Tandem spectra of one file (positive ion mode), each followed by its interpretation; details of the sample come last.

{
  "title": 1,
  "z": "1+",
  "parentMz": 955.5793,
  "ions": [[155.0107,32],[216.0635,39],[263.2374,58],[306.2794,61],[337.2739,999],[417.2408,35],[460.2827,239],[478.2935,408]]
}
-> Best ion formula, uncertain: C46H89N2O14P2+. Class: Glycerophospholipids. RT 470 s.

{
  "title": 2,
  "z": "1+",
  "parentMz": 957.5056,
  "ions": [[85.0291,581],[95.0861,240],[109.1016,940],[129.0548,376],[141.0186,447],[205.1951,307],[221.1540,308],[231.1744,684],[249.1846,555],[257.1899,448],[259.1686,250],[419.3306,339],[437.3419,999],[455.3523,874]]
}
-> [M+H]+ of C48H76O19; a weak lead is CC1OC(OC2C(OC3C(OC4CCC5(C)C(CCC6(C)C5CC=C5C7CC(C)(C)CC(O)C7(C=O)CCC56C)C4(C)CO)OC(C(=O)O)C(O)C3O)OC(CO)C(O)C2O)C(O)C(O)C1O or something close to it. RT 382 s.

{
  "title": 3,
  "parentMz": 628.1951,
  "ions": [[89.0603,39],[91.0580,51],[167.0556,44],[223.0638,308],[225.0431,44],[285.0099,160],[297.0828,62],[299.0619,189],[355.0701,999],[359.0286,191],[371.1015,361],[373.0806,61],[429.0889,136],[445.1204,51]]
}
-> Likely siloxane background ion. RT 476 s.

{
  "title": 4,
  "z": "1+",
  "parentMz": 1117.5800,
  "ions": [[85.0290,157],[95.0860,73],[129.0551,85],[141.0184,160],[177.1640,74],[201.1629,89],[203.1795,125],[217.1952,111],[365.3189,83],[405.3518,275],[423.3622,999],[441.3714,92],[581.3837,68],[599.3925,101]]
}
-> C55H89O23+; most likely C55H88O23 as [M+H]+. No structure assigned. RT 393 s.

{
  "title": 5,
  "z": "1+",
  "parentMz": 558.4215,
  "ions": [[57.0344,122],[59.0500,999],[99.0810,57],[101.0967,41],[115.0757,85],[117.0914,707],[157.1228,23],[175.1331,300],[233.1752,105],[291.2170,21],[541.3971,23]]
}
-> Likely PPG (9), CC(O)COC(C)COC(C)COC(C)COC(C)COC(C)COC(C)COC(C)COC(C)CO (C27H56O10, [M+NH4]+). Class: Organooxygen compounds. RT 429 s.
Possible structures for C27H56O10 [M+NH4]+ (probability): PPG (9), CC(O)COC(C)COC(C)COC(C)COC(C)COC(C)COC(C)COC(C)COC(C)CO 0.88; none of these 0.12

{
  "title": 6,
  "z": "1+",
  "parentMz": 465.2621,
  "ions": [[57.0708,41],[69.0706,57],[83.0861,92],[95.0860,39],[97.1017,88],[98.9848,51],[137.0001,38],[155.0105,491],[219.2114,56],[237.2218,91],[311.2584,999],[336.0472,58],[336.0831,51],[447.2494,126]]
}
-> A weak lead: LPG 16:1, C22H43O9P, [M+H-H2O]+. RT 514 s.

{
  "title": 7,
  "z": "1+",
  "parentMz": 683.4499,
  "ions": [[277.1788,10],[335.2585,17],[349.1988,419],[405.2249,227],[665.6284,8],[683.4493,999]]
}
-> C39H64NaO8+; most likely C39H64O8 as [M+Na]+. No structure assigned. RT 498 s.
Possible structures for C39H64O8 [M+Na]+ (probability): CCC=CCC=CCC=CCCCCCCCC(=O)OCC(O)COC(=O)CC=CCC1C(O)CC(O)C1C=CC(O)CCCCC (in silico) 0.08; CCC=CCC=CCC=CCCCCCCCC(=O)OC(CO)COC(=O)CC=CCC1C(O)CC(O)C1C=CC(O)CCCCC (in silico) 0.07; CCC=CCC=CCC=CCCCCCCCC(=O)OCC(CO)OC(=O)CC=CCC1C(O)CC(O)C1C=CC(O)CCCCC (in silico) 0.03; none of these 0.82

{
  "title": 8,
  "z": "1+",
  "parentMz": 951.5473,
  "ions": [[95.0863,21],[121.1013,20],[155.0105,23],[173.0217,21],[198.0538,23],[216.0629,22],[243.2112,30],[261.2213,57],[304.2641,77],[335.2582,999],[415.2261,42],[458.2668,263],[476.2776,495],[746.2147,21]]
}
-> Probably LPE 18:3, C23H42NO7P, as [2M+H]+. Another ion of the same compound would help confirm this. RT 453 s.

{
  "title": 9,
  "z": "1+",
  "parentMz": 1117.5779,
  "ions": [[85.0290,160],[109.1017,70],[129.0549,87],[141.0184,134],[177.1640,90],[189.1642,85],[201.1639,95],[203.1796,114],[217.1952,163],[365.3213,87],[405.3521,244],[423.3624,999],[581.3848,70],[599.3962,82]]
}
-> C55H89O23+; most likely C55H88O23 as [M+H]+. No structure assigned. RT 422 s.

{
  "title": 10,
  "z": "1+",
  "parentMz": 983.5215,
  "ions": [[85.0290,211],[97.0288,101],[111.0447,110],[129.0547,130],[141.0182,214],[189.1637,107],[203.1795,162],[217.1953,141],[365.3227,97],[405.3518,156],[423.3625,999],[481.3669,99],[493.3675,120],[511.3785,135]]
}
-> Best ion formula, uncertain: C50H79O19+. RT 417 s.

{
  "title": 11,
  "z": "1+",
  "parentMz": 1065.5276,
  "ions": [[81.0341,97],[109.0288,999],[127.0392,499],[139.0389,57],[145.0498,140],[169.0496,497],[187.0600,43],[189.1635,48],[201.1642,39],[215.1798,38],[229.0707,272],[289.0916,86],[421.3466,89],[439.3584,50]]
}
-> Best ion formula, uncertain: C54H81O21+. Another ion of the same compound would help confirm this. RT 375 s.

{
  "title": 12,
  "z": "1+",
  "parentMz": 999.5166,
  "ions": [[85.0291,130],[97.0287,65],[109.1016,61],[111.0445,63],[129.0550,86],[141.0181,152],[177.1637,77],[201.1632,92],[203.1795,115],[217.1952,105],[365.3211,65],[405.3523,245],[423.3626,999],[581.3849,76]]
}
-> C50H79O20+; most likely C50H78O20 as [M+H]+. No structure assigned. RT 393 s.

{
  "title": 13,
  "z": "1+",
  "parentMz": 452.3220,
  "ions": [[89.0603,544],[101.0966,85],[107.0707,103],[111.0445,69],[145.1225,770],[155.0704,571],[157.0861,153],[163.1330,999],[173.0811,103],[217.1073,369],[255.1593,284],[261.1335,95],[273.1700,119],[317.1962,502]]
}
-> Likely Bis[2-(2-butoxyethoxy)ethyl] hexandioate, CCCCOCCOCCOC(=O)CCCCC(=O)OCCOCCOCCCC (C22H42O8, [M+NH4]+). RT 484 s.
Possible structures for C22H42O8 [M+NH4]+ (probability): Bis[2-(2-butoxyethoxy)ethyl] hexandioate, CCCCOCCOCCOC(=O)CCCCC(=O)OCCOCCOCCCC 0.70; bis[2-(2-butoxyethoxy)ethyl] 2-propylpropanedioate, CCCCOCCOCCOC(=O)C(CCC)C(=O)OCCOCCOCCCC 0.03; none of these 0.27

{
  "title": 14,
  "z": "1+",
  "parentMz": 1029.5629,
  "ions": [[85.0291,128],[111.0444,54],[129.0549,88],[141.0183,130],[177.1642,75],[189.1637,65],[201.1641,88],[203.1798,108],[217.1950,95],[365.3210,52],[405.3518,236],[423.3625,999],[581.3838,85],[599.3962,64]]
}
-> Low-mass fragments fit 129.0549 C6H9O3+, 111.0444 C6H7O2+, 85.0291 C4H5O2+. Formula: undetermined. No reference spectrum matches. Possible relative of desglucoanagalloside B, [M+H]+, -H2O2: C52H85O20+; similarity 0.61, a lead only. RT 458 s.

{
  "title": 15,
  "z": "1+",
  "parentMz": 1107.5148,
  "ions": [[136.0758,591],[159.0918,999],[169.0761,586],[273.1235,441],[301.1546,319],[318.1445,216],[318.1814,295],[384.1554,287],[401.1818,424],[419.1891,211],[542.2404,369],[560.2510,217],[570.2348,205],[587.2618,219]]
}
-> Low-mass fragments fit 159.0918 C10H11N2+. Commonly read as 159.0918 (tryptophan immonium), though other structures fit. Formula: undetermined. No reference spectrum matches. RT 349 s.

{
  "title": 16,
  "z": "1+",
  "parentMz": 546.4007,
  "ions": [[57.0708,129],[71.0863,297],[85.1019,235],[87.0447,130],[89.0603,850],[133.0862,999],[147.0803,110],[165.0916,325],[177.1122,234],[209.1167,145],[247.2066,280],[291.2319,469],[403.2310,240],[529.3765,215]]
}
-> Neutral losses: NH3 to 529.3765. [M+NH4]+ of C29H52O8; a weak lead is CCCCCCCCCc1ccc(OCCOCCOCCOCCOCCOCCOCCO)cc1 or something close to it. Class: Benzene and substituted derivatives. RT 394 s.
Possible structures for C29H52O8 [M+NH4]+ (probability): CCCCCCCCCc1ccc(OCCOCCOCCOCCOCCOCCOCCO)cc1 0.22; CCCCCCC(C)(C)c1ccc(OCCOCCOCCOCCOCCOCCOCCO)cc1 0.18; none of these 0.60

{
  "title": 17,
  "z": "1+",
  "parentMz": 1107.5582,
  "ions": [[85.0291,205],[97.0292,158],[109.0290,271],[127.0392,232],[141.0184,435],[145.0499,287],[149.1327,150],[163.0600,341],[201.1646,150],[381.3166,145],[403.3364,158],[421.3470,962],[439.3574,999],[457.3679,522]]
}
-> [M+H]+ of C53H86O24; a weak lead is CC1(C)CC2C3=CCC4C5(C)CCC(OC6OC(C(=O)O)C(O)C(O)C6OC6OC(CO)C(O)C(O)C6O)C(C)(CO)C5CCC4(C)C3(C)CCC2(C)C(OC2OCC(O)C(O)C2OC2OC(CO)C(O)C(O)C2O)C1O or something close to it. RT 368 s.
Possible structures for C53H86O24 [M+H]+ (probability): Soyasaponin A2, CC1(C)CC2C3=CCC4C5(C)CCC(OC6OC(C(=O)O)C(O)C(O)C6OC6OC(CO)C(O)C(O)C6O)C(C)(CO)C5CCC4(C)C3(C)CCC2(C)C(OC2OCC(O)C(OC3OC(CO)C(O)C(O)C3O)C2O)C1O 0.24; CC1(C)CC2C3=CCC4C5(C)CCC(OC6OC(C(=O)O)C(O)C(O)C6OC6OC(CO)C(O)C(O)C6OC6OC(CO)C(O)C(O)C6O)C(C)(CO)C5CCC4(C)C3(C)CCC2(C)C(OC2OCC(O)C(O)C2O)C1O 0.10; CC1(C)CC2C3=CCC4C5(C)CCC(OC6OC(C(=O)O)C(O)C(O)C6OC6OC(CO)C(O)C(O)C6O)C(C)(CO)C5CCC4(C)C3(C)CCC2(C)C(OC2OCC(O)C(O)C2OC2OC(CO)C(O)C(O)C2O)C1O 0.09; none of these 0.57

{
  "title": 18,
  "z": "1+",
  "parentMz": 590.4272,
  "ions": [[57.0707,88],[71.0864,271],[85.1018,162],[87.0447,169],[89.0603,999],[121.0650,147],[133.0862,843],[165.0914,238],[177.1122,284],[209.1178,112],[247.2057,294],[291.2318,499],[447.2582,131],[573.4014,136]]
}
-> Neutral losses: NH3 to 573.4014. [M+NH4]+ of C31H56O9; a weak lead is CCCCCCCCCc1ccc(OCCOCCOCCOCCOCCOCCOCCOCCO)cc1 or something close to it. Class: Phenol ethers. RT 510 s.
Possible structures for C31H56O9 [M+NH4]+ (probability): CCCCCCCCCc1ccc(OCCOCCOCCOCCOCCOCCOCCOCCO)cc1 0.30; CCCCCCC(C)(C)c1ccc(OCCOCCOCCOCCOCCOCCOCCOCCO)cc1 0.20; none of these 0.50

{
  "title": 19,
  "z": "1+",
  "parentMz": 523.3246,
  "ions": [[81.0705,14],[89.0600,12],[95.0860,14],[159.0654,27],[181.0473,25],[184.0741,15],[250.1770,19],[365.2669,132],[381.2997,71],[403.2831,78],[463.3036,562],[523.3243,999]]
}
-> Neutral losses: C2H4O2 to 463.3036. C27H48NaO8+; most likely C27H48O8 as [M+Na]+. No structure assigned. RT 465 s.
Possible structures for C27H48O8 [M+Na]+ (probability): 2,3-diacetyloxypropyl 12-acetyloxyoctadecanoate, CCCCCCC(CCCCCCCCCCC(=O)OCC(COC(C)=O)OC(C)=O)OC(C)=O 0.30; 1,3-diacetyloxypropan-2-yl 12-acetyloxyoctadecanoate, CCCCCCC(CCCCCCCCCCC(=O)OC(COC(C)=O)COC(C)=O)OC(C)=O 0.13; CCCCCCCC(CCCCCCCCCC(=O)OCC(COC(C)=O)OC(C)=O)OC(C)=O 0.10; 2,3-diacetyloxypropyl 10-acetyloxyoctadecanoate, CCCCCCCCC(CCCCCCCCC(=O)OCC(COC(C)=O)OC(C)=O)OC(C)=O 0.05; 2,3-diacetyloxypropyl 3-acetyloxyoctadecanoate, CCCCCCCCCCCCCCCC(CC(=O)OCC(COC(C)=O)OC(C)=O)OC(C)=O 0.04; none of these 0.38

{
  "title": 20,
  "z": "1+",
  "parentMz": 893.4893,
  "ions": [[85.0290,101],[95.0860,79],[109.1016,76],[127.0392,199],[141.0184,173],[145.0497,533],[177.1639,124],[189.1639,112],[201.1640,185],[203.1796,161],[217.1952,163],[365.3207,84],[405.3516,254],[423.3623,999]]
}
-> Best ion formula, uncertain: C47H73O16+. RT 436 s.

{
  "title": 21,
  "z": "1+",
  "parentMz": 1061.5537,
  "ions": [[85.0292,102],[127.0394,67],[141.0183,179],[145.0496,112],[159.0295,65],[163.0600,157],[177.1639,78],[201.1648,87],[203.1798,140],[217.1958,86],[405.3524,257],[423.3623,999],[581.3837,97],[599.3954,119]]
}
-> C52H85O22+; most likely C52H84O22 as [M+H]+. No structure assigned. RT 392 s.

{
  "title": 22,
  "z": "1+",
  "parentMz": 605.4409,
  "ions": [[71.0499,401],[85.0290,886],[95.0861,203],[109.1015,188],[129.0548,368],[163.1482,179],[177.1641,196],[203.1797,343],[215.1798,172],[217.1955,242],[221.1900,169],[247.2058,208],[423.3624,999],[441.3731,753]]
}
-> C36H61O7+; most likely C36H60O7 as [M+H]+. No structure assigned. RT 413 s.

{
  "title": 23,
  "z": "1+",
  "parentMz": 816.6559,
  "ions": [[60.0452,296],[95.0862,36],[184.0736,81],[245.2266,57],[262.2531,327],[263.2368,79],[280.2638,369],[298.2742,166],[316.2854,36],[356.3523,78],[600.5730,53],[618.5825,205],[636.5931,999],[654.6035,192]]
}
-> Neutral losses: C6H10O5 to 654.6035, C6H12O6 to 636.5931. A weak lead: HexCer 40:1;O4, C46H89NO10, [M+H]+. RT 496 s.

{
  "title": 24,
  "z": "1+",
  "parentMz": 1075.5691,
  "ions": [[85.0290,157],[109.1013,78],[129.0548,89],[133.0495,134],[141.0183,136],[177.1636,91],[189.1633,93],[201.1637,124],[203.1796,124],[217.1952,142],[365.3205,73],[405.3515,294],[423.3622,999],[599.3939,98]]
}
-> Likely CC1OC(OC2CC(C)(C)CC3C4=CCC5C6(C)CCC(OC7OC(C(=O)O)C(O)C(O)C7OC7OC(CO)C(O)C(O)C7OC7OCC(O)C(O)C7O)C(C)(CO)C6CCC5(C)C4(C)CCC23C)C(O)C(O)C1O or a close isomer (C53H86O22, [M+H]+). RT 412 s.

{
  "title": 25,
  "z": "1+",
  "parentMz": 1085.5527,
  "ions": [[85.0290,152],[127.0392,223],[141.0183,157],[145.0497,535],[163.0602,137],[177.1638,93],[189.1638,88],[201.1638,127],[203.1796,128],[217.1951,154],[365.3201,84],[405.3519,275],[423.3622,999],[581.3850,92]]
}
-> [M+H]+ of C54H84O22; a weak lead is CC1=C(O)C(=O)CC(OC2CC(C)(C)CC3C4=CCC5C6(C)CCC(OC7OC(C(=O)O)C(O)C(O)C7OC7OC(CO)C(O)C(O)C7OC7OC(CO)C(O)C(O)C7O)C(C)(CO)C6CCC5(C)C4(C)CCC23C)O1 or something close to it. RT 422 s.

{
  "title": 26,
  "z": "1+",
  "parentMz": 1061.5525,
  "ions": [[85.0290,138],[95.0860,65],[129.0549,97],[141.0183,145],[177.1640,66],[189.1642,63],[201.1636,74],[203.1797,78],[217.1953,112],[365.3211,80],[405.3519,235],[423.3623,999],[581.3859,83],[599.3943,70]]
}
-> C52H85O22+; most likely C52H84O22 as [M+H]+. No structure assigned. RT 417 s.

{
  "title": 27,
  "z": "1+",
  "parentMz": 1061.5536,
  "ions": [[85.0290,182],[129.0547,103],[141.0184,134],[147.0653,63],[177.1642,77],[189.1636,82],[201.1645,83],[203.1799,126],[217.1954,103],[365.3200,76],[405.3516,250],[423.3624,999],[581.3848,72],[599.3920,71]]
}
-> C52H85O22+; most likely C52H84O22 as [M+H]+. No structure assigned. RT 357 s.

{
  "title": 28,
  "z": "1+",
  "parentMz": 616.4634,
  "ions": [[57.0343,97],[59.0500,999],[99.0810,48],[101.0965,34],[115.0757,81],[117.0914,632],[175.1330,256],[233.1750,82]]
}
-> Likely PPG (10), CC(O)COC(C)COC(C)COC(C)COC(C)COC(C)COC(C)COC(C)COC(C)COC(C)CO (C30H62O11, [M+NH4]+). Class: Organooxygen compounds. RT 445 s.
Possible structures for C30H62O11 [M+NH4]+ (probability): PPG (10), CC(O)COC(C)COC(C)COC(C)COC(C)COC(C)COC(C)COC(C)COC(C)COC(C)CO 0.81; CC(O)COC(C)COC(C)COC(C)COC(C)COCC(C)OCC(C)OCC(C)OCC(C)OCC(C)O 0.06; none of these 0.13

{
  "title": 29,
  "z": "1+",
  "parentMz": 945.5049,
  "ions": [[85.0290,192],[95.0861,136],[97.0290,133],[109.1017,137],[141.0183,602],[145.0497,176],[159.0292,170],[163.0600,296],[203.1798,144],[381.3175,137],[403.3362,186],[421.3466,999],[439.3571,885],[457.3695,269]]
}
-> C47H77O19+; most likely C47H76O19 as [M+H]+. No structure assigned. RT 384 s.
Possible structures for C47H76O19 [M+H]+ (probability): Kudzusaponin SA2, CC1(C)CC2C3=CCC4C5(C)CCC(OC6OC(C(=O)O)C(O)C(O)C6OC6OC(CO)C(O)C(O)C6O)C(C)(CO)C5CCC4(C)C3(C)CCC2(C)C(OC2OCC(O)C(O)C2O)C1O 0.25; CC1(C)CC2C3=CCC4C5(C)CCC(OC6OC(C(=O)O)C(O)C(O)C6O)C(C)(CO)C5CCC4(C)C3(C)CCC2(C)C(OC2OCC(O)C(OC3OC(CO)C(O)C(O)C3O)C2O)C1O 0.04; none of these 0.71

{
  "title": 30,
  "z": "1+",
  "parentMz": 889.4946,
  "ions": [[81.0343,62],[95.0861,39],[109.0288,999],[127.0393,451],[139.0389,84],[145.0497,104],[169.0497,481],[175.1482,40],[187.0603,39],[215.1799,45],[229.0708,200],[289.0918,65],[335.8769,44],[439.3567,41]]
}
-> Best ion formula, uncertain: C48H73O15+. RT 375 s.

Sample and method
Organism listed for the study: Viridiplantae
Mass spectrometer: Orbitrap Fusion
This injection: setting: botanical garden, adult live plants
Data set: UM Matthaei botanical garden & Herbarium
